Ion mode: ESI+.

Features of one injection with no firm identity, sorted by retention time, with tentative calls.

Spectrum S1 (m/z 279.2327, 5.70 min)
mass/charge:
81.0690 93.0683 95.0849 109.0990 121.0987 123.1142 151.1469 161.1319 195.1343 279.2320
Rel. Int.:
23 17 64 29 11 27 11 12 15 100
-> Composition C18H31O2+; not identified further. A better scan would help confirm this.

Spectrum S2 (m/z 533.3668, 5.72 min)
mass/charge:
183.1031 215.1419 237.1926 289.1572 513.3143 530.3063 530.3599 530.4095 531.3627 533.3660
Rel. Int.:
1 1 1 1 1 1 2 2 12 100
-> Best ion formula, uncertain: C26H54NaO9+. Another ion of the same compound would help confirm this.

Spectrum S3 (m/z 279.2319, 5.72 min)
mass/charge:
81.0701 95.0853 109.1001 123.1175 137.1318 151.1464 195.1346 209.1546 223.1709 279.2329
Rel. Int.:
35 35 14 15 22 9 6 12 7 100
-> Composition C18H31O2+; not identified further. A better scan would help confirm this. (p = 0.98).
Assigned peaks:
- 81.0701 C6H9+
- 95.0853 C7H11+
- 123.1175 C9H15+
- 137.1318 C10H17+
- 279.2329 precursor

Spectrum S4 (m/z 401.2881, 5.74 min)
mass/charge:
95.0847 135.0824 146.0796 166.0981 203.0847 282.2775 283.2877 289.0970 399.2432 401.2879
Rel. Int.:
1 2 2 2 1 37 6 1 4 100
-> Composition C20H42NaO6+; not identified further. Another ion of the same compound would help confirm this.

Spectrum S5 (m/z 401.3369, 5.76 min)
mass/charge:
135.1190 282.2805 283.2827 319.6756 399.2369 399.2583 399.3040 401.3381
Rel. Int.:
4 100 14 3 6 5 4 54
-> Composition C22H45N2O4+; not identified further. A better scan would help confirm this.

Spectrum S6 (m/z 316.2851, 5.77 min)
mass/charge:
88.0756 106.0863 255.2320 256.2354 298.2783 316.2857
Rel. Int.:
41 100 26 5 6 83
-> [M+H]+ of C18H37NO3; probably N,N-bis(2-hydroxyethyl)tetradecanamide, CCCCCCCCCCCCCC(=O)N(CCO)CCO or a near isomer. Likely class: Fatty Acyls. (p = 0.73).
Structure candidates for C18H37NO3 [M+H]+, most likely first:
- N,N-bis(2-hydroxyethyl)tetradecanamide, CCCCCCCCCCCCCC(=O)N(CCO)CCO 0.73
- something else 0.27
Assigned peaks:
- 88.0756 C4H10NO+
- 106.0863 C4H12NO2+
- 255.2320 C16H31O2+
- 316.2857 precursor

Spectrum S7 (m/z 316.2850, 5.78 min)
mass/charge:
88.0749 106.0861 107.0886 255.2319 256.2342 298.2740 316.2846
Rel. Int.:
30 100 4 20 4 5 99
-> [M+H]+ of C18H37NO3; probably N,N-bis(2-hydroxyethyl)tetradecanamide, CCCCCCCCCCCCCC(=O)N(CCO)CCO or a near isomer. Likely class: Fatty Acyls. (p = 0.73).
Structure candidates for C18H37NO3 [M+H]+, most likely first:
- N,N-bis(2-hydroxyethyl)tetradecanamide, CCCCCCCCCCCCCC(=O)N(CCO)CCO 0.73
- something else 0.27
Assigned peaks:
- 88.0749 C4H10NO+
- 106.0861 C4H12NO2+
- 255.2319 C16H31O2+
- 298.2740 C18H36NO2+
- 316.2846 precursor

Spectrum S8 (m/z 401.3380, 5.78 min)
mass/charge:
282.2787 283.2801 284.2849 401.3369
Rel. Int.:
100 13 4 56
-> C22H45N2O4+; most likely C22H44N2O4 as [M+H]+. No structure assigned. A better scan would help confirm this. (p = 0.82).
Structure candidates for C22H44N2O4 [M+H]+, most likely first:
- CCCCCCCCCCCCCCCC(=O)NCCN(CCO)CC(=O)O 0.42
- something else 0.58
Assigned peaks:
- 282.2787 C18H36NO+
- 401.3369 precursor

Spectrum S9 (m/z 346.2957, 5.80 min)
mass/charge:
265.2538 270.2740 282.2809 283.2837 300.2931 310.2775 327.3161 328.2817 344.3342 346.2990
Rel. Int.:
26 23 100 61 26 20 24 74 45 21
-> Composition C19H40NO4+; not identified further. A better scan would help confirm this.

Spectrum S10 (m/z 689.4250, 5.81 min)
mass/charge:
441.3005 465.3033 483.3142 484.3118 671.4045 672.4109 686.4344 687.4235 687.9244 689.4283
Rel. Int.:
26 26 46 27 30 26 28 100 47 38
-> Best ion formula, uncertain: C39H61O10+. A better scan would help confirm this. Some main peaks are unassigned, so the spectrum may be mixed.

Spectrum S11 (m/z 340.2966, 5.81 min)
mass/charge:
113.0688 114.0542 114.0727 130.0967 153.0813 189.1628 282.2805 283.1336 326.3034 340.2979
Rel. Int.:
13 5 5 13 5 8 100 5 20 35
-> Best ion formula, uncertain: C19H38N3O2+. A better scan would help confirm this.

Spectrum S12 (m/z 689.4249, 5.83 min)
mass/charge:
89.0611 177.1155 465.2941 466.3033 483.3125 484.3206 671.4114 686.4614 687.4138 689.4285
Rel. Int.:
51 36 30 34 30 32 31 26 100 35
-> Best ion formula, uncertain: C39H61O10+. A better scan would help confirm this.

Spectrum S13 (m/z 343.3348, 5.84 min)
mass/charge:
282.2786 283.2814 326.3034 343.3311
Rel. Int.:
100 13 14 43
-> Best ion formula, uncertain: C25H43+. Possibly formed in the source. Some main peaks are unassigned, so the spectrum may be mixed.

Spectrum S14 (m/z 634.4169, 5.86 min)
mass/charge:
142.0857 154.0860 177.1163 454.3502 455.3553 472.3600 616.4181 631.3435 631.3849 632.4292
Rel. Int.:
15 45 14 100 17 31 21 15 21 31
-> Low-mass fragments fit 154.0860 C8H12NO2+, 142.0857 C7H12NO2+.

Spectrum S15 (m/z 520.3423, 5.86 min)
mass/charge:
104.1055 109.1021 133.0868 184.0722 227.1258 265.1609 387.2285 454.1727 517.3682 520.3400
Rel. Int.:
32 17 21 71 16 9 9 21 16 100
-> Unassigned.

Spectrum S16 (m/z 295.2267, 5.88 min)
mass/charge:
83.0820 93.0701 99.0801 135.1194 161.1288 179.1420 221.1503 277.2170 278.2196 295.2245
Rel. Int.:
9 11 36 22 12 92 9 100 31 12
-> A weak lead: FA 18:3;O, C18H30O3, [M+H]+. A better scan would help confirm this. (p = 0.54).
Assigned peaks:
- 93.0701 C7H9+
- 99.0801 C6H11O+
- 179.1420 C12H19O+
- 277.2170 C18H29O2+
- 295.2245 precursor

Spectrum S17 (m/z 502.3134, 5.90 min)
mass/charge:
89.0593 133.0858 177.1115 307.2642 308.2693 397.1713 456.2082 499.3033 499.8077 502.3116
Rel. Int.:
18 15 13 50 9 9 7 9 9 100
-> Best ion formula, uncertain: C27H45NNaO6+. A better scan would help confirm this.

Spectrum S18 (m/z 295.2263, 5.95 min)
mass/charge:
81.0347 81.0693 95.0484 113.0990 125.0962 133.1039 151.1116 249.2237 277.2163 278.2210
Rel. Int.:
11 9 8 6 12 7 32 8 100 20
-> C18H31O3+; most likely C18H30O3 as [M+H]+. No structure assigned. A better scan would help confirm this. (p = 0.83).
Structure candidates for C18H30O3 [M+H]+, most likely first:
- 8-(5-hexylfuran-2-yl)octanoic acid, CCCCCCc1ccc(CCCCCCCC(=O)O)o1 0.42
- OPC-8, CCC=CCC1C(=O)CCC1CCCCCCCC(=O)O 0.05
- something else 0.53
Assigned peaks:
- 81.0693 C6H9+
- 95.0484 C6H7O+
- 125.0962 C8H13O+
- 151.1116 C10H15O+
- 277.2163 C18H29O2+

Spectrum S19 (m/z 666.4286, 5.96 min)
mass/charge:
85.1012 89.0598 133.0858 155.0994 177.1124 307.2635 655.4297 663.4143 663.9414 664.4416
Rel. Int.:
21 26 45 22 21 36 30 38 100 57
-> Low-mass fragments fit 89.0598 C4H9O2+, 85.1012 C6H13+.

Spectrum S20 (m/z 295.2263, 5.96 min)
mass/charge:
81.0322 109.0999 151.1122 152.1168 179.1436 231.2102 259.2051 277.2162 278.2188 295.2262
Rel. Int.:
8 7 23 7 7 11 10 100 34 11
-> Likely the lipid FA 18:3;O (C18H30O3, [M+H]+). (p = 0.71).
Assigned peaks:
- 151.1122 C10H15O+
- 179.1436 C12H19O+
- 231.2102 C17H27+
- 259.2051 C18H27O+
- 277.2162 C18H29O2+
- 295.2262 precursor

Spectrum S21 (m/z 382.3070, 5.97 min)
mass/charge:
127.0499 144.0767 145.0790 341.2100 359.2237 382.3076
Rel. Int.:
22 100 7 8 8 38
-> Best ion formula, uncertain: C21H40N3O3+. A better scan would help confirm this. (p = 0.81).
Assigned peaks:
- 127.0499 C5H7N2O2+
- 144.0767 C5H10N3O2+
- 382.3076 precursor

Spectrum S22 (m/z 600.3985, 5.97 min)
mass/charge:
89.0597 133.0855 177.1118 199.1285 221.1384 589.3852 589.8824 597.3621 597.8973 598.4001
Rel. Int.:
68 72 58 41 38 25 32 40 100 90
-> Low-mass fragments fit 89.0597 C4H9O2+.

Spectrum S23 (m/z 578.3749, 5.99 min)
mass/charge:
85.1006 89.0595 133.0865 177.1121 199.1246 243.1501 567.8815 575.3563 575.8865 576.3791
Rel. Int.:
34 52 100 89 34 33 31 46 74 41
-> Low-mass fragments fit 89.0595 C4H9O2+.

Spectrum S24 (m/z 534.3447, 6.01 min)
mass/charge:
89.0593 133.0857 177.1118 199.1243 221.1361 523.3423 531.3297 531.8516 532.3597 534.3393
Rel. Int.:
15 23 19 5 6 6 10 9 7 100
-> Low-mass fragments fit 89.0593 C4H9O2+.

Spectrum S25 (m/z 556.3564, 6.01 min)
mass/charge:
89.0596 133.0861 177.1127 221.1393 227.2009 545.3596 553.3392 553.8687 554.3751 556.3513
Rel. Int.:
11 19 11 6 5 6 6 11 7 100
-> Low-mass fragments fit 89.0596 C4H9O2+.

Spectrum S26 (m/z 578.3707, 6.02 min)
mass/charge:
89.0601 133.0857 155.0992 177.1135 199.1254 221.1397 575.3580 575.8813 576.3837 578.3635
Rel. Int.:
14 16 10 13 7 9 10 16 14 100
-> Low-mass fragments fit 89.0601 C4H9O2+.

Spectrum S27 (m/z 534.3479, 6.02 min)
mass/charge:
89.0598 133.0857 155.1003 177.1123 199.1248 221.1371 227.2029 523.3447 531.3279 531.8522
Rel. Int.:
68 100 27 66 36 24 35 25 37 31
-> Low-mass fragments fit 89.0598 C4H9O2+.

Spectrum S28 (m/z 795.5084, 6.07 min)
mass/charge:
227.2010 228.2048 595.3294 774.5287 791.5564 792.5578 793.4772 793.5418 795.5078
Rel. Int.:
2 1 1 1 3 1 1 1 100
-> Composition C38H76NaO15+; not identified further. Another ion of the same compound would help confirm this.

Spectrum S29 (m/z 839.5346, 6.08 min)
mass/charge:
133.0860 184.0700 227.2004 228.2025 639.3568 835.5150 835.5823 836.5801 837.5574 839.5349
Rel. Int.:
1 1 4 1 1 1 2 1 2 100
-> Best ion formula, uncertain: C40H80NaO16+. Another ion of the same compound would help confirm this.

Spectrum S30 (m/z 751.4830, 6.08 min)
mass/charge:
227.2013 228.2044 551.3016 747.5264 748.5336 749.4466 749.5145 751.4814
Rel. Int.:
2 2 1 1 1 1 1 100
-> Tentatively CCCCCCCCCCCC(=O)OCCOCCOCCOCCOCCOCCOCCOCCOCCOCCOCCOCCO or a related isomer (C36H72O14, [M+Na]+).

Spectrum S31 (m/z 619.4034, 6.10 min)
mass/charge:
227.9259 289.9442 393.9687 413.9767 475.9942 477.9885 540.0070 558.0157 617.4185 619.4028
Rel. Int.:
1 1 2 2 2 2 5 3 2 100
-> Best ion formula, uncertain: C30H60NaO11+. A better scan would help confirm this.

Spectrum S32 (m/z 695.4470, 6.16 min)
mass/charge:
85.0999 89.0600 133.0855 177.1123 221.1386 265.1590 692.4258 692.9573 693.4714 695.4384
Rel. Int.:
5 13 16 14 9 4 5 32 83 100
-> Low-mass fragments fit 89.0600 C4H9O2+.

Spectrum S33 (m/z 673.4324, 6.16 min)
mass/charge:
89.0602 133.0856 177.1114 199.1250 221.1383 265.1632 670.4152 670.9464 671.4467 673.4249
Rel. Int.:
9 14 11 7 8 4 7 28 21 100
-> No confident match or formula.

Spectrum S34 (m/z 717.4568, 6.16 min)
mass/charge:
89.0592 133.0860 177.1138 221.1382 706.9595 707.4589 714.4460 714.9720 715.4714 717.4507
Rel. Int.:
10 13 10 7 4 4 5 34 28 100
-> Low-mass fragments fit 89.0592 C4H9O2+.
